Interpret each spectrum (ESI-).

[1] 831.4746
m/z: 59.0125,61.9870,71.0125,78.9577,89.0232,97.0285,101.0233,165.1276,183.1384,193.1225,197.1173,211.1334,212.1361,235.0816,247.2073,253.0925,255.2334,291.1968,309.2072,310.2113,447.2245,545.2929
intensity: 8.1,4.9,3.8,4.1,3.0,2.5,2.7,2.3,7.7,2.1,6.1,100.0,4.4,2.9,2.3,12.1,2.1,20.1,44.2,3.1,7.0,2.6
Tentative composition C42H71O16-. Estimated probability 0.77. CE 27.5.
Annotated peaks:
447.2245 = C21H35O10-
309.2072 = C18H29O4-
291.1968 = C18H27O3-
253.0925 = C9H17O8-
211.1334 = C12H19O3-
183.1384 = C11H19O2-

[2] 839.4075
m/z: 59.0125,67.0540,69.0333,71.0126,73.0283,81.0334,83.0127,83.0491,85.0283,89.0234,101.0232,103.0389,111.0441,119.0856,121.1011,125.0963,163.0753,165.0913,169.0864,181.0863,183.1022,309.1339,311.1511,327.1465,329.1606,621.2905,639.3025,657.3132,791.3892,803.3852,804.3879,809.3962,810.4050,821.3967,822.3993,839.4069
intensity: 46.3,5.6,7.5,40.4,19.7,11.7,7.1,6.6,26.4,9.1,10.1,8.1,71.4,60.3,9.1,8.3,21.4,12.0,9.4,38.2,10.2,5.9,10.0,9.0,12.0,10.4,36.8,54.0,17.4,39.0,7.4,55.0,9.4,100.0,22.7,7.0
Losses from the precursor: H2O to 821.3967, CH2O to 809.3962. Formula: undetermined. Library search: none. CE 27.5.

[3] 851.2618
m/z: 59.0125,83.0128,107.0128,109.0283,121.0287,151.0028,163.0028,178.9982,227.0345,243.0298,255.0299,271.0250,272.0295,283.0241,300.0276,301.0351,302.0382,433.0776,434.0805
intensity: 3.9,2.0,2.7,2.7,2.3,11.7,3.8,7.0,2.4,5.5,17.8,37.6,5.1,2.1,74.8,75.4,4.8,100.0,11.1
Tentative composition C39H47O21-. Estimated probability 0.65. CE 27.5.
Annotated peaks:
433.0776 = C20H17O11-
301.0351 = C15H9O7-
300.0276 = C15H8O7-•
243.0298 = C13H7O5-

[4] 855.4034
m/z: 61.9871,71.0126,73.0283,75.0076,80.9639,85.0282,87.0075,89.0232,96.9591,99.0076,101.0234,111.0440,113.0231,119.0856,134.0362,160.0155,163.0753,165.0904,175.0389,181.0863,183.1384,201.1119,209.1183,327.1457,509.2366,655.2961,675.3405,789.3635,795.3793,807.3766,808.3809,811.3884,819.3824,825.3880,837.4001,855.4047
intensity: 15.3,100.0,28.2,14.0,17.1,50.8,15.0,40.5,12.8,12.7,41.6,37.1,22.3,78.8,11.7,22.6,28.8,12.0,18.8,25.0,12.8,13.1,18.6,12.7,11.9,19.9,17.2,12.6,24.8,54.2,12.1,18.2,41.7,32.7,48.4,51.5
Losses from the precursor: 2 H2O to 819.3824, C6H12O6 to 675.3405. Formula: undetermined. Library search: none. CE 27.5.

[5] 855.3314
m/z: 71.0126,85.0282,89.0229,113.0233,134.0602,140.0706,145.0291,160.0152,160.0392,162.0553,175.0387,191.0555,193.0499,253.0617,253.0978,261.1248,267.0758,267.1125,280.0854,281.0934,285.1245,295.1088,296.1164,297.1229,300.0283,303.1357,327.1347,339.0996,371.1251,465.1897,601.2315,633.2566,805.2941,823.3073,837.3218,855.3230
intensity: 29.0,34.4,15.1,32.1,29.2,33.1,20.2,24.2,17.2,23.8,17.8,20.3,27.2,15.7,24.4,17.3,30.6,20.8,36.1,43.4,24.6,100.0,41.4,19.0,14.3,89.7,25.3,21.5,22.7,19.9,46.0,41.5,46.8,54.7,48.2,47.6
Tentative composition C41H51N4O16-. Estimated probability 0.56. CE 27.5.
Annotated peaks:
855.3230 = C41H51N4O16- precursor
837.3218 = C41H49N4O15- loss of H2O
823.3073 = C40H47N4O15- loss of CH4O
805.2941 = C40H45N4O14- loss of CH6O2
601.2315 = C32H33N4O8-
465.1897 = C22H29N2O9-
371.1251 = C19H19N2O6-
339.0996 = C18H15N2O5-
327.1347 = C18H19N2O4-
303.1357 = C16H19N2O4-
297.1229 = C14H19NO6-•
296.1164 = C17H16N2O3-•
295.1088 = C17H15N2O3-
285.1245 = C16H17N2O3-
281.0934 = C16H13N2O3-
280.0854 = C16H12N2O3-•
267.0758 = C12H13NO6-•
261.1248 = C14H17N2O3-
253.0978 = C15H13N2O2-
253.0617 = C14H9N2O3-
193.0499 = C10H9O4-
191.0555 = C7H11O6-
175.0387 = C8H5N3O2-•
162.0553 = C9H8NO2-
160.0392 = C7H4N4O-•
145.0291 = C9H5O2-
140.0706 = C5H8N4O-•
134.0602 = C6H6N4-•
113.0233 = C3H3N3O2-•

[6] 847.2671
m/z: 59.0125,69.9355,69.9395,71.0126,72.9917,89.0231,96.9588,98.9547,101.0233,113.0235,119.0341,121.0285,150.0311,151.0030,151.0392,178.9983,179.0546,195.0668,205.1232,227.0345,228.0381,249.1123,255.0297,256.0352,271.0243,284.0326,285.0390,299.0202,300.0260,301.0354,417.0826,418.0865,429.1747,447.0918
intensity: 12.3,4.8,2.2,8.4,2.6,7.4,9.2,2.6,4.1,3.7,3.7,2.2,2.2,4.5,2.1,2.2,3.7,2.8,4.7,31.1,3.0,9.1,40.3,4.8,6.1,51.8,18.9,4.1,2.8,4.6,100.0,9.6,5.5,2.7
Tentative composition C40H47O20-. Class: Flavonoids. Estimated probability 0.83. CE 27.5.
Annotated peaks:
417.0826 = C20H17O10-
301.0354 = C15H9O7-
284.0326 = C15H8O6-•
227.0345 = C13H7O4-
205.1232 = C13H17O2-

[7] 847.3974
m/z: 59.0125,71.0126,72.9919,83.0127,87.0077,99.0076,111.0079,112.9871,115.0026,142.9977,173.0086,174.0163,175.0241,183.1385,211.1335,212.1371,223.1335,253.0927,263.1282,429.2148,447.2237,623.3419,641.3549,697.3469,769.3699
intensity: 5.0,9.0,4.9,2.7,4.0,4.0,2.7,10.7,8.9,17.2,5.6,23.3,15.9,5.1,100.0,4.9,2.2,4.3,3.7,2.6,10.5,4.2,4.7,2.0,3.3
Tentative composition C40H63O19-. Estimated probability 0.76. CE 27.5.
Annotated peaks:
641.3549 = C33H53O12-
447.2237 = C21H35O10-
253.0927 = C9H17O8-
211.1335 = C12H19O3-
183.1385 = C11H19O2-
175.0241 = C6H7O6-
174.0163 = C6H6O6-•
173.0086 = C6H5O6-
142.9977 = C5H3O5-

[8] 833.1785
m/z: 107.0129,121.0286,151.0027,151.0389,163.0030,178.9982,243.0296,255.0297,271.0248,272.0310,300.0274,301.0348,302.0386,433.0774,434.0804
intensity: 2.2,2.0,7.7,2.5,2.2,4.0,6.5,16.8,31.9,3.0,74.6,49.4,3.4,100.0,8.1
C37H37O22-; most likely C36H36O20 as [M+HCOO]-. No structure assigned. Estimated probability 0.71. CE 27.5.
Annotated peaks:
433.0774 = C20H17O11-
301.0348 = C15H9O7-
300.0274 = C15H8O7-•
243.0296 = C13H7O5-

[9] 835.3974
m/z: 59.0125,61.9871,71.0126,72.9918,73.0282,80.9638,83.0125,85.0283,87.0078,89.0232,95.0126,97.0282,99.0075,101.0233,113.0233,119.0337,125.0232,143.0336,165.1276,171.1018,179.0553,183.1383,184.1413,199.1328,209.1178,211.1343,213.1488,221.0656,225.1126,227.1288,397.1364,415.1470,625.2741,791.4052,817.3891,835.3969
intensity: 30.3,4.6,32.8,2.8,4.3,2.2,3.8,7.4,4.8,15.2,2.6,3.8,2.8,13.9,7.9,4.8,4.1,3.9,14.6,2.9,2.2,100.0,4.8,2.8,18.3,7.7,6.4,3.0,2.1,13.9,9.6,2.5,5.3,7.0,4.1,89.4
Tentative composition C39H63O19-. This spectrum alone may not be enough to confirm it. Estimated probability 0.55. CE 27.5.
Annotated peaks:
835.3969 = C39H63O19- precursor
817.3891 = C39H61O18- loss of H2O
791.4052 = C38H63O17- loss of CO2
397.1364 = C15H25O12-
227.1288 = C12H19O4-
213.1488 = C12H21O3-
211.1343 = C12H19O3-
209.1178 = C12H17O3-
183.1383 = C11H19O2-
165.1276 = C11H17O-

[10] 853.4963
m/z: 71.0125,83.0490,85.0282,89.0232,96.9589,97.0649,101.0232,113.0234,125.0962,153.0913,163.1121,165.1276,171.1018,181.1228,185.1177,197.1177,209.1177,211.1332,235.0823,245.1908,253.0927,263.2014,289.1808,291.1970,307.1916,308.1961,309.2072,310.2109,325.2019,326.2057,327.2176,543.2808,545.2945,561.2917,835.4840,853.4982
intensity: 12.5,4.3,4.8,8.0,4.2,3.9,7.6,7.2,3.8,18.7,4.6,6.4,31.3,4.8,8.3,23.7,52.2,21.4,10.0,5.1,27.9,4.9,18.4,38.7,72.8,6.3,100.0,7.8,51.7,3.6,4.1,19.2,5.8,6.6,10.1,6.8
Tentatively the lipid MGDG 36:6;O5 (C45H74O15, [M-H]-). Estimated probability 0.51. CE 27.5.
Annotated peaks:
853.4982 = C45H73O15- precursor
835.4840 = C45H71O14- loss of H2O
561.2917 = C27H45O12-
543.2808 = C27H43O11-
327.2176 = C18H31O5-
325.2019 = C18H29O5-
309.2072 = C18H29O4-
307.1916 = C18H27O4-
291.1970 = C18H27O3-
289.1808 = C18H25O3-
263.2014 = C17H27O2-
253.0927 = C9H17O8-
245.1908 = C17H25O-
235.0823 = C9H15O7-
211.1332 = C12H19O3-
209.1177 = C12H17O3-
197.1177 = C11H17O3-
185.1177 = C10H17O3-
181.1228 = C11H17O2-
171.1018 = C9H15O3-
163.1121 = C11H15O-
153.0913 = C9H13O2-

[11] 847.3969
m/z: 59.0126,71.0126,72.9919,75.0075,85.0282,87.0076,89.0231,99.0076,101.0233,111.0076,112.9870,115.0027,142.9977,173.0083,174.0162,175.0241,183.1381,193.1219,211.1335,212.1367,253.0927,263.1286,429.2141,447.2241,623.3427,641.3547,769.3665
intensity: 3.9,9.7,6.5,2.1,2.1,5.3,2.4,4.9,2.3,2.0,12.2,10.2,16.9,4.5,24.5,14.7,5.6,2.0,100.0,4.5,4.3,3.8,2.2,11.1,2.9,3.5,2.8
Tentative composition C40H63O19-. Estimated probability 0.76. CE 27.5.
Annotated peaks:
447.2241 = C21H35O10-
253.0927 = C9H17O8-
211.1335 = C12H19O3-
175.0241 = C6H7O6-
174.0162 = C6H6O6-•
173.0083 = C6H5O6-

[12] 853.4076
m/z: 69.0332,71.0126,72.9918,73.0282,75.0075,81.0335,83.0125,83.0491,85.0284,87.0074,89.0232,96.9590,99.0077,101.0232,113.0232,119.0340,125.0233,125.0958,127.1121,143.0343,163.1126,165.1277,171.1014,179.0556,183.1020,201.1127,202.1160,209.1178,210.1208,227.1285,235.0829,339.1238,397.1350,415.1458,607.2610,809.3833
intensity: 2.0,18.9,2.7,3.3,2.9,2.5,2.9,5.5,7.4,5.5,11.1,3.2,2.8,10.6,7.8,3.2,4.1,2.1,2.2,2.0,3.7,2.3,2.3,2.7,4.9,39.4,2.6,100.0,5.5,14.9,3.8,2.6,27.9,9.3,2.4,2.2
Tentative composition C39H65O20-. Estimated probability 0.58. CE 27.5.
Annotated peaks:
415.1458 = C15H27O13-
397.1350 = C15H25O12-
227.1285 = C12H19O4-
209.1178 = C12H17O3-
201.1127 = C10H17O4-
183.1020 = C10H15O3-

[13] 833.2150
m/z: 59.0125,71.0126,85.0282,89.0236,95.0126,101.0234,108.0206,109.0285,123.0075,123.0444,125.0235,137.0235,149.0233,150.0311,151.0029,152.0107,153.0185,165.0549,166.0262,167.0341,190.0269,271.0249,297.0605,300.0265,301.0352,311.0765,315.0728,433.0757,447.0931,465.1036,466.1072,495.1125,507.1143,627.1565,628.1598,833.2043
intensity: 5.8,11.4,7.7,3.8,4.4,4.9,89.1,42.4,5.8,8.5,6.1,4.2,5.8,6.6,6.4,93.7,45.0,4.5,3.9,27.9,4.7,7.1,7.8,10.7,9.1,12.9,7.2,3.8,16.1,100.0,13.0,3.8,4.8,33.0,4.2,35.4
By mass alone: 150.0311 C6H4N3O2-, 108.0206 C4H2N3O-. Formula: undetermined. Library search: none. CE 27.5.

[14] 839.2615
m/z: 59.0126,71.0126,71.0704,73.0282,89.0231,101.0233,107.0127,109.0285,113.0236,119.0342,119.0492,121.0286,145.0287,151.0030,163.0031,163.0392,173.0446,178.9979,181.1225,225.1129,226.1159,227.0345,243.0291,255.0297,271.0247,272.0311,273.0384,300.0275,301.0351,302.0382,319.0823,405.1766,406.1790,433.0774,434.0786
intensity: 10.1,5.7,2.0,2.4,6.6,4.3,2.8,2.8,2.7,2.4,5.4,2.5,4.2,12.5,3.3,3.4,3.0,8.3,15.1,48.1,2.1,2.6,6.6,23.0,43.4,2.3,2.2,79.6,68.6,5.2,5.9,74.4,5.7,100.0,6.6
Tentative composition C38H47O21-. Estimated probability 0.78. CE 27.5.
Annotated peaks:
433.0774 = C20H17O11-
405.1766 = C18H29O10-
319.0823 = C16H15O7-
301.0351 = C15H9O7-
300.0275 = C15H8O7-•
225.1129 = C12H17O4-
145.0287 = C9H5O2-

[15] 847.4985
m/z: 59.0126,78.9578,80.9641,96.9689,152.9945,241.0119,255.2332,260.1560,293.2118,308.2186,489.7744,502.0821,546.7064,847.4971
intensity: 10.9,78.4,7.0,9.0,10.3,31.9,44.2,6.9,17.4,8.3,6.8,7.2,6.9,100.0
Composition C43H76O14P-; not identified further. CE 27.5.

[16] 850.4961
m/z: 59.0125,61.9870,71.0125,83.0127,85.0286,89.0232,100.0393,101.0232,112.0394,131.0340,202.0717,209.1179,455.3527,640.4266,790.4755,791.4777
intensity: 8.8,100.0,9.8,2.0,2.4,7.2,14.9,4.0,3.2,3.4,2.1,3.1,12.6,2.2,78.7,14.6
Composition C45H72NO14-; not identified further. CE 27.5.

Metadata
Organism listed for the study: Albizia julibrissin
Mass spectrometer: Q Exactive
Data set: Reference metabolome of Albizia julibrissin, several tissues, redundant spectra removed
